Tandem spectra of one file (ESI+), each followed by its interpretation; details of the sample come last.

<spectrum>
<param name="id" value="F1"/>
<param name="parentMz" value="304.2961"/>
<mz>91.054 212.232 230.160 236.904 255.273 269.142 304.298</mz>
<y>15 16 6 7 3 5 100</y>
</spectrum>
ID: Best ion formula, uncertain: C21H38N+. This scan alone may not settle the call. Eluted at 352 s.

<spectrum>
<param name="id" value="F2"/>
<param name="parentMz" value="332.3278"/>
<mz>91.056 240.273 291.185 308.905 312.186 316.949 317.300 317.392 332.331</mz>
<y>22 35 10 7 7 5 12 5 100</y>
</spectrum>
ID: [M]+ of C23H42N; a weak lead is Benzyl-dimethyl-tetradecylammonium, CCCCCCCCCCCCCC[N+](C)(C)Cc1ccccc1 or something close to it. Eluted at 392 s.

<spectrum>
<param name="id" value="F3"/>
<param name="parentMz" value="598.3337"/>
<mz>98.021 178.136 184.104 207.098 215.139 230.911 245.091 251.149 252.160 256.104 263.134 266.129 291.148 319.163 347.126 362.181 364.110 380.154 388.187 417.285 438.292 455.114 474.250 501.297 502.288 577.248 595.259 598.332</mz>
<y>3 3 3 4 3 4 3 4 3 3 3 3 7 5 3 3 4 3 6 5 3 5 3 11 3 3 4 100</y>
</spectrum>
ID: C28H45N7NaO6+; most likely C28H45N7O6 as [M+Na]+. No structure assigned. Likely class: Polypeptides. This ion alone may not settle the call. Confidence 0.85. Eluted at 167 s.
Peak formulas, by exact mass: 598.332 C28H45N7NaO6+ (precursor) | 266.129 C16H16N3O+ | 252.160 C14H22NO3+ | 98.021 C2H5NNaO2+

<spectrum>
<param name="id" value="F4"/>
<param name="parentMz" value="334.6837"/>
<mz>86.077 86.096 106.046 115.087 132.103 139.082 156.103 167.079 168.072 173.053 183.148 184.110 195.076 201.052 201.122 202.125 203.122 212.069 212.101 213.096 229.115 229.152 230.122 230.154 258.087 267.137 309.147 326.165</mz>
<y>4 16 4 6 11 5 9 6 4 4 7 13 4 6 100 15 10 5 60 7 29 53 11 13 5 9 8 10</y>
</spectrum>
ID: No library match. No confident formula. Fragments with one fitting formula: 115.087 C5H11N2O+, 86.096 C5H12N+. Often a marker: 86.096 (leucine or isoleucine immonium); isomers are possible. Eluted at 172 s.

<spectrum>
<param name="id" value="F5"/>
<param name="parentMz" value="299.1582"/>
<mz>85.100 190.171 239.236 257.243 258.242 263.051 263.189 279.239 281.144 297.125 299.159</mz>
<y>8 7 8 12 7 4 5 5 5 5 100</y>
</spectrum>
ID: Best ion formula, uncertain: C17H24NaO3+. This ion alone may not settle the call. Eluted at 366 s.

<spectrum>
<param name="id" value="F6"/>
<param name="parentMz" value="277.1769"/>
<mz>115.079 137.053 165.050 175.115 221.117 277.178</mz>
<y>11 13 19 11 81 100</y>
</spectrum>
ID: Best ion formula, uncertain: C17H25O3+. Confidence 0.60. Eluted at 344 s.
Peak formulas, by exact mass: 277.178 C17H25O3+ (precursor) | 221.117 C13H17O3+ (C4H8 lost)

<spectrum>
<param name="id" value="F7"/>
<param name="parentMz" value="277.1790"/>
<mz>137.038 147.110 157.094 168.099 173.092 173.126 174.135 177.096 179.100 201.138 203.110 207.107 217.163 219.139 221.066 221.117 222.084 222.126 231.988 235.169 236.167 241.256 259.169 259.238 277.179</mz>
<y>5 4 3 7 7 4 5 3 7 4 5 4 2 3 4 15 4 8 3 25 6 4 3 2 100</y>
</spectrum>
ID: Best ion formula, uncertain: C17H25O3+. Eluted at 366 s.

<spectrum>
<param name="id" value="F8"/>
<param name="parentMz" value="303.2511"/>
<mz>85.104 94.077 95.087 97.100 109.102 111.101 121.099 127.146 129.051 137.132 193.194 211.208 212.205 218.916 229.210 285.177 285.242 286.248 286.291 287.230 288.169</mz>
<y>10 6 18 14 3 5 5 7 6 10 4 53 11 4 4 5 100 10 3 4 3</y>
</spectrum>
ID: Tentatively the lipid MG 14:0 (C17H34O4, [M+H]+). Confidence 0.53. Eluted at 391 s.
Peak formulas, by exact mass: 285.242 C17H33O3+ (H2O lost) | 193.194 C14H25+ (C3H10O4 lost) | 137.132 C10H17+ (C7H18O4 lost) | 121.099 C9H13+ (C8H22O4 lost) | 97.100 C7H13+ | 95.087 C7H11+

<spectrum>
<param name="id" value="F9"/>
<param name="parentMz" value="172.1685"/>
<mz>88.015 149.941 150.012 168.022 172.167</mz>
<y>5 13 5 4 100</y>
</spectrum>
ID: Best ion formula, uncertain: C10H22NO+. Eluted at 288 s.

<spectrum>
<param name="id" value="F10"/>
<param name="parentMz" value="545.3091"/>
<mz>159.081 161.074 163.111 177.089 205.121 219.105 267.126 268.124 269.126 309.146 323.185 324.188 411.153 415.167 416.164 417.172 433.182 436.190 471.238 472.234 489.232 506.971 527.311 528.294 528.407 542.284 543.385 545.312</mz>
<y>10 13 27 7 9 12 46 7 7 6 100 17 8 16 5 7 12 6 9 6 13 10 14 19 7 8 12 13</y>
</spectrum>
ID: Best ion formula, uncertain: C31H45O8+. This scan alone may not settle the call. Some main peaks are unassigned, so the spectrum may be mixed. Eluted at 444 s.

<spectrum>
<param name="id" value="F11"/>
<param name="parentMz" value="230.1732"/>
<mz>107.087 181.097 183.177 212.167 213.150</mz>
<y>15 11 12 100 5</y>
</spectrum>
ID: Best ion formula, uncertain: C12H24NO3+. Some main peaks are unassigned, so the spectrum may be mixed. Eluted at 225 s.

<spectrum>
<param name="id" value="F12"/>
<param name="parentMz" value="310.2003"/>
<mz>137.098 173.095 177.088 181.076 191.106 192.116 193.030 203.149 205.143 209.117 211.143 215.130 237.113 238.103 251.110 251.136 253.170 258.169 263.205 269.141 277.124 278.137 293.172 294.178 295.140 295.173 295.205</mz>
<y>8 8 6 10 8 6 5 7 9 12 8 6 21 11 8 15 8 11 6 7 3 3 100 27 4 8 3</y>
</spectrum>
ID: Best ion formula, uncertain: C17H28NO4+. This ion alone may not settle the call. Confidence 0.68. Eluted at 367 s.
Peak formulas, by exact mass: 293.172 C17H25O4+ (NH3 lost) | 258.169 C13H24NO4+ (C4H4 lost) | 237.113 C13H17O4+ (C4H11N lost) | 209.117 C12H17O3+ (C5H11NO lost) | 205.143 C10H21O4+ (C7H7N lost) | 191.106 C12H15O2+ (C5H13NO2 lost)

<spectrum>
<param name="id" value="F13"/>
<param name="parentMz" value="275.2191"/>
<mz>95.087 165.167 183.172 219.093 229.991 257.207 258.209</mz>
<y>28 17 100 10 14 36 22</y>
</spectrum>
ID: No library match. No confident formula. Precursor loses H2O to 257.207. Eluted at 348 s.

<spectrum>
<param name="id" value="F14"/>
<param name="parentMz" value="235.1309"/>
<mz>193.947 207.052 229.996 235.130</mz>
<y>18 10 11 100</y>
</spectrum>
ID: The ion is C12H20NaO3+. This ion alone may not settle the call. Eluted at 223 s.

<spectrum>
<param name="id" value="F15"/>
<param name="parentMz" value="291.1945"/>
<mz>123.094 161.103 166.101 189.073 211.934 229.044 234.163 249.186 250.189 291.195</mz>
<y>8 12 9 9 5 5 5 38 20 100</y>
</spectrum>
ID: The ion is C18H27O3+. This scan alone may not settle the call. Confidence 0.97. Eluted at 342 s.
Peak formulas, by exact mass: 291.195 C18H27O3+ (precursor) | 249.186 C16H25O2+ (C2H2O lost)

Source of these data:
Source: Staphylococcus aureus
MS platform: maXis
Extract: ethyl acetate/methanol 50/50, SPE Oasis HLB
Clinical group: atopic dermatitis
Material: bacterial isolate extract
Data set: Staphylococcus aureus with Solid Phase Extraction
Tags: metabolomics, LC-MS
